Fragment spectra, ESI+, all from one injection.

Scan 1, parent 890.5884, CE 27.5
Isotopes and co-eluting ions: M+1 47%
86.097 39 C5H12N+
91.948 43
91.955 45
146.982 100 C2H5NaO4P+
184.074 30
322.661 11
411.356 10
448.412 11
450.226 13
603.535 29
625.522 67
627.358 13
749.504 33
808.583 19
Annotation: Ion formula probably C48H86NNaO10P+. This ion alone may not settle the call. Eluted at 11.6 min.

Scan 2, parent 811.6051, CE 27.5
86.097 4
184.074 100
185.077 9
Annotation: Likely the lipid PC 38:4 (C46H84NO8P, [M+H]+). What was isolated is the M+1 isotope of that ion. Eluted at 11.7 min.

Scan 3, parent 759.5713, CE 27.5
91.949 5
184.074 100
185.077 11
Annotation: Lipid PC 34:2 (C42H80NO8P, [M+H]+); chains and positions are not fixed. What was isolated is the M+1 isotope of that ion. Eluted at 11.3 min.

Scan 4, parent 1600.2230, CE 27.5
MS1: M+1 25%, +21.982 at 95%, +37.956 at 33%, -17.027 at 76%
146.982 13
184.074 100 C5H15NO4P+
185.078 12
186.078 4
603.544 4
625.524 8
626.520 9
649.524 4
750.521 4
Annotation: Ion formula probably C90H173N2O16P2+. Eluted at 11.4 min.

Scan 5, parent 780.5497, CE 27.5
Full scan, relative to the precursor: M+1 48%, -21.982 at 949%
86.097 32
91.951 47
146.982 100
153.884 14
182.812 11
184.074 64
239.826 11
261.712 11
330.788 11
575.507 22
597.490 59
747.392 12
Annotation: Ion formula probably C44H79NO8P+. A better scan would help confirm this. Much of the strong signal is not assigned to this ion. Eluted at 11.6 min.

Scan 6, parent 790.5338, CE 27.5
86.097 4 C5H12N+
120.967 4
164.009 7 C2H8NNaO4P+
184.074 100
185.078 33
186.079 32
187.082 7
649.519 8
Annotation: Ion formula probably C43H78NNaO8P+. The spectrum may be mixed. Eluted at 11.5 min.

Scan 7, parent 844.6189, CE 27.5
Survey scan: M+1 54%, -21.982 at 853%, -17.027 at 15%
69.070 20 C5H9+
71.086 10 C5H11+
83.086 21 C6H11+
85.102 7 C6H13+
86.097 54 C5H12N+
91.952 21
97.101 30 C7H13+
111.117 10 C8H15+
146.982 100 C2H5NaO4P+
184.074 23
639.570 19
661.555 49
785.549 48 C45H79NaO7P+ (loss of C3H9N)
844.614 7 C48H88NNaO7P+ precursor
Annotation: Ion C48H88NNaO7P+, likely [M+Na]+ of C48H88NO7P; structure open. Eluted at 11.6 min.

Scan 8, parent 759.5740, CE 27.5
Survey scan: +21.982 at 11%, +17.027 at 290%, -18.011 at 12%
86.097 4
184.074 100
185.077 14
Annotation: Lipid PC 34:2 (C42H80NO8P, [M+H]+); chains and positions are not fixed. What was isolated is the M+1 isotope of that ion. Eluted at 11.6 min.

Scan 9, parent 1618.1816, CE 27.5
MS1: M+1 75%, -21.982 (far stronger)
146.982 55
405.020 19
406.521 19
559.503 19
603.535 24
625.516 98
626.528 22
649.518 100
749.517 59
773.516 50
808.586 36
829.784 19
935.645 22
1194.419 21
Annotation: Ion formula probably C90H168N2NaO16P2+. This ion alone may not settle the call. Much of the strong signal is not assigned to this ion. Eluted at 11.3 min.

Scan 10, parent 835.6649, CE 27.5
86.097 17 C5H12N+
146.982 39
184.074 100 C5H15NO4P+
630.554 5
652.538 22
776.534 5
Annotation: Likely the lipid SM 44:5;O2 (C49H91N2O6P, [M+H]+). The spectrum may be mixed. Eluted at 11.6 min.

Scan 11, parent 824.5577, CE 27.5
86.097 9 C5H12N+
162.956 15 C2H5KO4P+
184.074 100
Annotation: Likely the lipid PC 36:2 (C44H84NO8P, [M+K]+). This ion alone may not settle the call. The spectrum may be mixed. Eluted at 11.4 min.

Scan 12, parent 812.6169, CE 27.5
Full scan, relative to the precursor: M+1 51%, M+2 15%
86.097 4 C5H12N+
184.074 100 C5H15NO4P+
Annotation: Ion C46H87NO8P+, likely [M+H]+ of C46H86NO8P; structure open. Class: Glycerophospholipids. A better scan would help confirm this. Eluted at 11.7 min.

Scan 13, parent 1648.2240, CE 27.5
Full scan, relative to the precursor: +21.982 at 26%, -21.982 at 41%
184.074 100 C5H15NO4P+
651.534 4
Annotation: Ion formula probably C94H173N2O16P2+. Eluted at 11.8 min.

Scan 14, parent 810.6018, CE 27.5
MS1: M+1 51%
86.097 4 C5H12N+
184.074 100 C5H15NO4P+
Annotation: Ion C46H85NO8P+, likely [M+H]+ of C46H84NO8P; structure open. Eluted at 11.7 min.

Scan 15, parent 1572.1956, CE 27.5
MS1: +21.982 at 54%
184.074 100 C5H15NO4P+
786.598 5
Annotation: Likely the lipid PC 36:2 (C44H84NO8P, [2M+H]+). This ion alone may not settle the call. Eluted at 11.6 min.

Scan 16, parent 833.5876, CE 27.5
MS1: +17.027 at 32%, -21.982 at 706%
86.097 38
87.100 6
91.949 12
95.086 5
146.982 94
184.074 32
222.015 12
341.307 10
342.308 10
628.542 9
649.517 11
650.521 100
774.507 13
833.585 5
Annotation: Likely the lipid PC 38:4 (C46H84NO8P, [M+Na]+). What was isolated is the M+1 isotope of that ion. Eluted at 11.6 min.

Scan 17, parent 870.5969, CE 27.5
86.097 6 C5H12N+
91.953 5
146.983 7
184.074 100 C5H15NO4P+
687.541 7 C46H71O4+ (loss of C5H14NO4P)
Annotation: Ion formula probably C51H85NO8P+. The spectrum may be mixed. Eluted at 11.6 min.

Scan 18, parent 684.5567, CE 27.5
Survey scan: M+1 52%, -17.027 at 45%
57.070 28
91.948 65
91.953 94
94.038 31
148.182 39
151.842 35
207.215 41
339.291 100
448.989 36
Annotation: Ion formula probably C43H74NO5+. Much of the strong signal is not assigned to this ion. Eluted at 11.6 min.

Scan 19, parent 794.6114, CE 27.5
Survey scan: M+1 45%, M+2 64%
86.097 4 C5H12N+
91.952 15
184.074 100 C5H15NO4P+
653.546 5
Annotation: Ion C46H85NO7P+, likely [M+H]+ of C46H84NO7P; structure open. Eluted at 11.3 min.

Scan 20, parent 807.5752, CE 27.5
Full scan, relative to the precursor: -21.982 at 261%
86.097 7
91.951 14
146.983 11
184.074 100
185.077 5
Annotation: Likely the lipid PC 38:6 (C46H80NO8P, [M+H]+). What was isolated is the M+1 isotope of that ion. Eluted at 11.6 min.

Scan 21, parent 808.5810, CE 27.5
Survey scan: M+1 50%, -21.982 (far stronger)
86.097 30 C5H12N+
91.949 4
95.086 5 C7H11+
146.982 100 C2H5NaO4P+
184.074 5
603.536 20
625.518 51
749.510 11 C41H75NaO8P+ (loss of C3H9N)
808.582 5 C44H84NNaO8P+ precursor
Annotation: Ion C44H84NNaO8P+, likely [M+Na]+ of C44H84NO8P; structure open. Class: Glycerophospholipids. Eluted at 11.4 min.

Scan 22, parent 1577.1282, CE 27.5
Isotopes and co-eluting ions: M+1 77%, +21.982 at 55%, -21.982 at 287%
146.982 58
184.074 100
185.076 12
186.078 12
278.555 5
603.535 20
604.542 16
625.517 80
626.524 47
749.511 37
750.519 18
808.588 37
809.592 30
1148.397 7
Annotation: Ion formula probably C88H160N3O16P2+. This ion alone may not settle the call. Much of the strong signal is not assigned to this ion. Eluted at 11.4 min.

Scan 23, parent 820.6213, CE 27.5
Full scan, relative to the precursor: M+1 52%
86.097 5 C5H12N+
184.074 100 C5H15NO4P+
Annotation: Ion C48H87NO7P+, likely [M+H]+ of C48H86NO7P; structure open. Class: Glycerophospholipids. Eluted at 11.7 min.

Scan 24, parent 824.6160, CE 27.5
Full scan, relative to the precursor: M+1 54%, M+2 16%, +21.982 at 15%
86.097 4 C5H12N+
184.074 100 C5H15NO4P+
Annotation: Composition C47H87NO8P+; not identified further. Class: Glycerophospholipids. A better scan would help confirm this. Eluted at 11.5 min.

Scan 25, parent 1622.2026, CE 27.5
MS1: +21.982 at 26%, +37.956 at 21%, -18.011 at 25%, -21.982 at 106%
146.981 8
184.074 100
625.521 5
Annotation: Ion formula probably C90H172N2NaO16P2+. Eluted at 11.4 min.

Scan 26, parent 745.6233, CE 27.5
57.070 7 C4H9+
67.055 6 C5H7+
71.086 7 C5H11+
81.070 11 C6H9+
83.086 5 C6H11+
85.101 5 C6H13+
86.097 5 C5H12N+
95.086 11 C7H11+
97.102 5 C7H13+
109.102 7 C8H13+
123.117 6 C9H15+
184.074 100 C5H15NO4P+
185.078 6
604.540 51
Annotation: Ion C42H86N2O6P+, likely [M+H]+ of C42H85N2O6P; structure open. The spectrum may be mixed. Eluted at 11.6 min.

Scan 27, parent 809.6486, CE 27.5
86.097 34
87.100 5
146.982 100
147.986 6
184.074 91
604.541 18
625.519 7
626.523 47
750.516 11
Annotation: Ion formula probably C47H90N2O6P+. This ion alone may not settle the call. The spectrum may be mixed. Eluted at 11.5 min.

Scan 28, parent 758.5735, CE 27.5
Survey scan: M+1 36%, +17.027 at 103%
184.074 100 C5H15NO4P+
Annotation: Ion C42H81NO8P+, likely [M+H]+ of C42H80NO8P; structure open. Class: Glycerophospholipids. Eluted at 11.3 min.

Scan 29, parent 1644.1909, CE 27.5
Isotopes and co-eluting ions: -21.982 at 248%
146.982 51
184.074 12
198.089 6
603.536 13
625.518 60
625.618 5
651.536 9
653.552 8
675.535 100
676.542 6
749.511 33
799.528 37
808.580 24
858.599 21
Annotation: Ion formula probably C94H169N2O16P2+. This ion alone may not settle the call. Much of the strong signal is not assigned to this ion. Eluted at 11.6 min.

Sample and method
Instrument: Thermo Q Exactive Orbitrap
Study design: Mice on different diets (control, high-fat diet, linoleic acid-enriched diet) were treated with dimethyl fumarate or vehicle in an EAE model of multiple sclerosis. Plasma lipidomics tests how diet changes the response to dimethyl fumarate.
Run type: pooled QC
Sample: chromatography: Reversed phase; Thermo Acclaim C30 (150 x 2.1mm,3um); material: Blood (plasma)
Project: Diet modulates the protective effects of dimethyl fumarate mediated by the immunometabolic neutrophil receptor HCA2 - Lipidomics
